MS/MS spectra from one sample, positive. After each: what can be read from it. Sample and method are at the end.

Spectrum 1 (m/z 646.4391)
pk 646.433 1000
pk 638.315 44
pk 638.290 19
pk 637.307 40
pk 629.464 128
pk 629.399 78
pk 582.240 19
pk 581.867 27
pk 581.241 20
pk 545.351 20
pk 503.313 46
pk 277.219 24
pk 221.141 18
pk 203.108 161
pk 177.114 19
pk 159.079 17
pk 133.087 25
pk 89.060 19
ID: Small ions: 133.087 C6H13O3+, 89.060 C4H9O2+. Commonly read as 133.087 (polyethylene glycol unit), though other structures fit. Formula: undetermined. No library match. Eluted at 2.7 min.

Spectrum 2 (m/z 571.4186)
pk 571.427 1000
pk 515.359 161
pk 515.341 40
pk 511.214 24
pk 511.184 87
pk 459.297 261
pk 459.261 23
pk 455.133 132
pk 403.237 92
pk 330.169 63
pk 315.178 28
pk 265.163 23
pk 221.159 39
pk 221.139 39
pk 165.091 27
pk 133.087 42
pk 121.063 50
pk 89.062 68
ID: Precursor loses C4H8 to 515.359. Formula: undetermined. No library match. Eluted at 2.2 min.

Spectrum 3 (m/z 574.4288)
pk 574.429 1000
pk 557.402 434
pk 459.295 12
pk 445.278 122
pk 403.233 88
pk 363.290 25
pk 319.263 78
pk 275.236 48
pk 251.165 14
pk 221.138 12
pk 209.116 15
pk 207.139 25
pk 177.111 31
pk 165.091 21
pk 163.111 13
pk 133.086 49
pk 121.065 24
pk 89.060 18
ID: Likely formula C31H56O8 ([M+NH4]+, ion C31H60NO8+). Eluted at 1.8 min.

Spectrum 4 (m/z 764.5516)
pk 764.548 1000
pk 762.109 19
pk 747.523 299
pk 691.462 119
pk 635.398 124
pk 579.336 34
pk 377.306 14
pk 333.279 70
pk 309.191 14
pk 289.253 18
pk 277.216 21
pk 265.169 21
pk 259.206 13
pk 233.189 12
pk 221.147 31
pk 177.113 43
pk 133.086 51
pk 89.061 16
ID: Small ions: 133.086 C6H13O3+, 89.061 C4H9O2+. Commonly read as 133.086 (polyethylene glycol unit), though other structures fit. Formula: undetermined. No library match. Eluted at 2.1 min.

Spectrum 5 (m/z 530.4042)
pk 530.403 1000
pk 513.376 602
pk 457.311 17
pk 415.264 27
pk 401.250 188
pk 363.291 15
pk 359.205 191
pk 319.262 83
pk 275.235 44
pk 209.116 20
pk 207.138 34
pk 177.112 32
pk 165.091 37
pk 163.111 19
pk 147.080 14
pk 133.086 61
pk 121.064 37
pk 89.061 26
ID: Tentative composition C29H56NO7+. The call may need more than this one scan. Eluted at 1.9 min.

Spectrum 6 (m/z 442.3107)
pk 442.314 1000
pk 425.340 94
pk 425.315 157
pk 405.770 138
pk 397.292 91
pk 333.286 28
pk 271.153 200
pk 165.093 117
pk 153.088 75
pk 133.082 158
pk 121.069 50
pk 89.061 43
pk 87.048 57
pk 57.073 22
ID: Precursor loses CH3NO to 397.292. Small ions: 89.061 C4H9O2+. Commonly read as 89.061 (polyethylene glycol unit), though other structures fit. Formula: undetermined. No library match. Eluted at 1.8 min.

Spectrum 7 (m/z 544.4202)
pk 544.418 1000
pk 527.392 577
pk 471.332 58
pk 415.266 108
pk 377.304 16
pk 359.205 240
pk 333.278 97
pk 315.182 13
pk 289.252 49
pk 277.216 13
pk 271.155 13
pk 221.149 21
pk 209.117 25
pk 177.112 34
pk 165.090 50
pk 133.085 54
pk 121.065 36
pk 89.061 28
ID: Tentative composition C30H58NO7+. The call may need more than this one scan. Eluted at 2.1 min.

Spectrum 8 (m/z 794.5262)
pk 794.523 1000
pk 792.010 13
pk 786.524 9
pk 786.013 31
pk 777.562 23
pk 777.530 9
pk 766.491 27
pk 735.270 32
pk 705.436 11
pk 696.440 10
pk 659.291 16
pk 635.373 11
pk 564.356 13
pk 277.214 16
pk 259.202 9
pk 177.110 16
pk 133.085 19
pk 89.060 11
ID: Small ions: 89.060 C4H9O2+. Commonly read as 89.060 (polyethylene glycol unit), though other structures fit. Formula: undetermined. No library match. Eluted at 2.6 min.

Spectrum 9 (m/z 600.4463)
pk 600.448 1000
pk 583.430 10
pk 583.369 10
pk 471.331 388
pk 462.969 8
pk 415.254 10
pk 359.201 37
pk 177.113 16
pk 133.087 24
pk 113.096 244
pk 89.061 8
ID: Ranked ion formulas (unconfirmed): C33H62NO8+ (60% of fragment height). If C33H62NO8+: peaks explained: 471.331 C26H47O7+, 113.096 C7H13O+. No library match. Eluted at 2.4 min.

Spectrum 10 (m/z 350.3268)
pk 333.301 465 <C19H41O4+>
pk 333.002 65
pk 151.097 1000 <C6H15O4+>
pk 133.088 31
pk 89.060 190
ID: [M+NH4]+ of C19H40O4; a weak lead is 2-[2-(2-tridecoxyethoxy)ethoxy]ethanol, CCCCCCCCCCCCCOCCOCCOCCO or something close to it. Class: Organooxygen compounds. Confidence 0.51. Eluted at 2.3 min.
Chance of each structure for C19H40O4 [M+NH4]+: 2-[2-(2-tridecoxyethoxy)ethoxy]ethanol, CCCCCCCCCCCCCOCCOCCOCCO: 0.51; none of these: 0.49

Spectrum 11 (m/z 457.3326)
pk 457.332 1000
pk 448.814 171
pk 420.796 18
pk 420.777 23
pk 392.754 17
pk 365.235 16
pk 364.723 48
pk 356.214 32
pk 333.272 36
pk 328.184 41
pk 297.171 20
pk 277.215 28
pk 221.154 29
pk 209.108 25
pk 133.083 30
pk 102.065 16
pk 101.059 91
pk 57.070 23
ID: Small ions: 57.070 C4H9+. Formula: undetermined. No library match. Eluted at 1.7 min.

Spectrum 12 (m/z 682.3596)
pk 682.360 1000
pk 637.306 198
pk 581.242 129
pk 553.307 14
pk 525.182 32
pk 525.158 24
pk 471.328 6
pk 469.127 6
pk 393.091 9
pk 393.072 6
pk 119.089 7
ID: Precursor loses C2H7N to 637.306. Ranked ion formulas (unconfirmed): C35H56NO10S+ (80% of fragment height). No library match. Eluted at 2.6 min.

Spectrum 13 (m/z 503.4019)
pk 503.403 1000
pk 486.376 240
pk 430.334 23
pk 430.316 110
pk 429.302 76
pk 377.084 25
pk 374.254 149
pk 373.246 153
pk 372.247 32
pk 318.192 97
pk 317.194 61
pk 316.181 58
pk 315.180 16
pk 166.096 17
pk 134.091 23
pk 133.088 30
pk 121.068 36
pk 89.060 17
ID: Precursor loses NH3 to 486.376. Small ions: 89.060 C4H9O2+. Formula: undetermined. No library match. Eluted at 2.3 min.

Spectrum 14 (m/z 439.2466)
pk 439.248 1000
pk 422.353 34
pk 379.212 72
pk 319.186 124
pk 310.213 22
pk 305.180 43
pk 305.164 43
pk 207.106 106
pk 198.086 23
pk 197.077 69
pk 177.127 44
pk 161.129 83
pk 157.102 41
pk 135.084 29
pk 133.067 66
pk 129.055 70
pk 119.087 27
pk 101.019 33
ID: Small ions: 157.102 C12H13+, 129.055 C6H9O3+. Formula: undetermined. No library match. Eluted at 1.9 min.

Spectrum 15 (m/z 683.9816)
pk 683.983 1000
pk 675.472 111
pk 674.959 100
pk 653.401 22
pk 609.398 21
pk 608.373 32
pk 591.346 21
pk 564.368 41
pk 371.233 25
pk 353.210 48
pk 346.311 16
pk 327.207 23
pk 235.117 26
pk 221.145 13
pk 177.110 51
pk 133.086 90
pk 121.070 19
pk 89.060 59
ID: Small ions: 133.086 C6H13O3+, 89.060 C4H9O2+. Commonly read as 133.086 (polyethylene glycol unit), 89.060 (polyethylene glycol unit), though other structures fit. Formula: undetermined. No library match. Eluted at 2.0 min.

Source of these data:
Sample origin: Rattus norvegicus
Material: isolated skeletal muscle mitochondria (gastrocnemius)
Treatment: rest (no exercise)
Method: positive mode
Strain: high capacity runner (HCR)
Data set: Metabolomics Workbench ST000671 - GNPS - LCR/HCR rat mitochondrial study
Tags: Metabolomics Workbench, ST000671, MS analysis
